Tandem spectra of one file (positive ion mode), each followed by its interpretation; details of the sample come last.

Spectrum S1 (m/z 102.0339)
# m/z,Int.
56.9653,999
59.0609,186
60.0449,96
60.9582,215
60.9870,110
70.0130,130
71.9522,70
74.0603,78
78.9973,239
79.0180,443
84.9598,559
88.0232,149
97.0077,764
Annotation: No confident formula. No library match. It comes off at 2.0 min.

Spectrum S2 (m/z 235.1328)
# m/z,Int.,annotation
57.0704,379,C4H9+
58.0740,38,
100.0652,39,
133.0172,47,
148.0194,48,
151.0755,65,C9H11O2+ (C5H8O lost)
161.0594,61,C10H9O2+ (C4H10O lost)
175.0746,67,C11H11O2+ (C3H8O lost)
179.0705,289,C10H11O3+ (C4H8 lost)
189.1258,56,
213.0105,50,
217.1228,49,C14H17O2+ (H2O lost)
228.1839,57,
235.1330,999,C14H19O3+ (precursor)
Annotation: Likely formula C14H18O3 ([M+H]+, ion C14H19O3+). It comes off at 2.4 min.

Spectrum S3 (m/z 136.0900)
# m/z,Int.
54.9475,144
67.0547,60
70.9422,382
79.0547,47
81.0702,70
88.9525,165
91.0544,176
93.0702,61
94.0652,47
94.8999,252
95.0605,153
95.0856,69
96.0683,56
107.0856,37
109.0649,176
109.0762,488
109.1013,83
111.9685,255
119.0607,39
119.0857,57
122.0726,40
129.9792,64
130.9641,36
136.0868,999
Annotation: No confident formula. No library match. It comes off at 2.5 min.

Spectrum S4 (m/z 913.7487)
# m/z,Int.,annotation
67.0548,81,C5H7+
69.0705,72,C5H9+
71.0860,114,C5H11+
81.0702,135,C6H9+
95.0857,259,C7H11+
99.0806,129,C6H11O+
135.1170,81,C10H15+
145.9623,81,
239.2565,68,
248.0900,73,
293.2110,999,C18H29O3+
452.5418,79,
454.3757,71,
631.4920,138,C39H67O6+
728.4272,89,
852.3892,77,
855.6846,86,
Annotation: Ion formula probably C57H101O8+. Another ion of the same compound would help confirm this. It comes off at 2.8 min.

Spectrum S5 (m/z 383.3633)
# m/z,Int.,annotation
51.8951,88,
57.0704,179,C4H9+
100.0749,163,C5H10NO+
128.1073,999,C7H14NO+
145.1334,333,C7H17N2O+
165.9139,126,
236.7814,148,
240.9854,144,
281.2935,205,C18H37N2+
309.2049,158,
383.3656,158,C23H47N2O2+ (precursor)
Annotation: Ion formula probably C23H47N2O2+. It comes off at 2.8 min.

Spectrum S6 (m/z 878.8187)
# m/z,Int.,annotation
55.0548,65,C4H7+
57.0704,480,C4H9+
67.0545,173,C5H7+
69.0703,275,C5H9+
71.0859,454,C5H11+
79.0542,72,C6H7+
81.0702,417,C6H9+
83.0857,270,C6H11+
85.0653,45,C5H9O+
85.1013,231,C6H13+
93.0699,49,C7H9+
95.0857,606,C7H11+
97.1012,217,C7H13+
99.0804,56,C6H11O+
109.1014,212,C8H13+
111.1171,48,C8H15+
121.1011,50,C9H13+
123.1172,93,C9H15+
125.0958,54,C8H13O+
137.1330,51,C10H17+
198.8471,42,
293.2108,999,C18H29O3+
294.2126,168,
401.2351,45,
401.9401,50,
520.4790,45,
551.5059,91,C35H67O4+
577.5201,180,C37H69O4+
579.5336,167,C37H71O4+
605.4708,88,
605.5575,92,
Annotation: Likely formula C55H104O6 ([M+NH4]+, ion C55H108NO6+). Likely class: Glycerolipids. It comes off at 3.2 min.

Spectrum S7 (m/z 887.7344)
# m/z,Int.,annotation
55.0548,77,C4H7+
57.0704,83,C4H9+
67.0547,151,C5H7+
69.0702,90,C5H9+
71.0859,180,C5H11+
81.0701,241,C6H9+
83.0857,149,C6H11+
85.1012,45,C6H13+
95.0856,317,C7H11+
99.0805,48,C6H11O+
107.0858,61,C8H11+
109.1013,57,C8H13+
121.1009,151,C9H13+
123.1167,41,C9H15+
135.1169,61,C10H15+
293.2110,999,C18H29O3+
294.2153,52,
577.5226,83,
631.4926,53,C39H67O6+
Annotation: Ion formula probably C55H99O8+. Another ion of the same compound would help confirm this. It comes off at 3.2 min.

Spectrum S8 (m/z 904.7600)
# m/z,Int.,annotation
55.0548,231,C4H7+
57.0704,615,C4H9+
67.0546,512,C5H7+
69.0702,464,C5H9+
71.0858,391,C5H11+
79.0548,84,C6H7+
81.0701,873,C6H9+
83.0858,455,C6H11+
85.1014,273,C6H13+
91.0543,95,C7H7+
93.0701,300,C7H9+
95.0856,999,C7H11+
97.1014,440,C7H13+
107.0856,254,C8H11+
109.1012,600,C8H13+
111.1169,102,C8H15+
119.0857,62,C9H11+
121.1016,368,C9H13+
125.0958,65,C8H13O+
133.1009,93,C10H13+
135.1169,314,C10H15+
149.1329,93,C11H17+
151.1121,89,C10H15O+
159.1178,101,C12H15+
262.9386,66,
265.2520,65,C18H33O+
275.2009,359,C18H27O2+
293.2115,274,C18H29O3+
313.2750,78,C19H37O3+
384.7299,65,
549.5641,67,
555.9147,68,
577.5215,80,C37H69O4+
603.5394,212,
605.5524,524,C39H73O4+
766.8118,65,
Annotation: Likely formula C55H98O8 ([M+NH4]+, ion C55H102NO8+). Likely class: Glycerolipids. A better scan would help confirm this. It comes off at 3.8 min.

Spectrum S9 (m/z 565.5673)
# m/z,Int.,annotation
68.0244,49,
90.9668,46,
194.9613,62,
281.2950,309,C18H37N2+
282.2782,980,C18H36NO+
299.3051,113,C18H39N2O+
301.9949,62,
309.3258,260,C20H41N2+
310.3099,999,C20H40NO+
311.3136,115,
327.3385,97,C20H43N2O+
517.6064,61,
Annotation: [M+H]+ of C36H72N2O2; a weak lead is N-[2-(hexadecanoylamino)ethyl]octadecanamide, CCCCCCCCCCCCCCCCCC(=O)NCCNC(=O)CCCCCCCCCCCCCCC or something close to it. It comes off at 4.2 min.
Candidates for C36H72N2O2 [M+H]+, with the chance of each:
N-[2-(hexadecanoylamino)ethyl]octadecanamide, CCCCCCCCCCCCCCCCCC(=O)NCCNC(=O)CCCCCCCCCCCCCCC: 0.43
other: 0.57

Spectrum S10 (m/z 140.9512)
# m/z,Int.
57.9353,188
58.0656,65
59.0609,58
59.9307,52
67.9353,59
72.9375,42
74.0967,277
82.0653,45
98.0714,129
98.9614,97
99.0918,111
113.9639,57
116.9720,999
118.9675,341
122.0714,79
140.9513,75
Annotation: No confident formula. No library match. It comes off at 5.9 min.

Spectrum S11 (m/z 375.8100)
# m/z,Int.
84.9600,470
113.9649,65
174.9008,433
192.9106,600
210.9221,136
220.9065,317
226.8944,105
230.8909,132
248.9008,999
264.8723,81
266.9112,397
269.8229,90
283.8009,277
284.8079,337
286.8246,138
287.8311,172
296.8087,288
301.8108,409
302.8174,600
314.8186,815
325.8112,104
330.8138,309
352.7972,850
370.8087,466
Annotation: Reads as inorganic or metal-containing ion. It comes off at 6.4 min.

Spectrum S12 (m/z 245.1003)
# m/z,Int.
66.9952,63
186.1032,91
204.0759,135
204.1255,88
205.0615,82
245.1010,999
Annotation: Ion formula probably C10H14N4NaO2+. Another ion of the same compound would help confirm this. It comes off at 13.7 min.

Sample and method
Acquired on: Q Exactive
Run type: blank
Dataset: ABX 3D Mouse Plates 22-28
Accession: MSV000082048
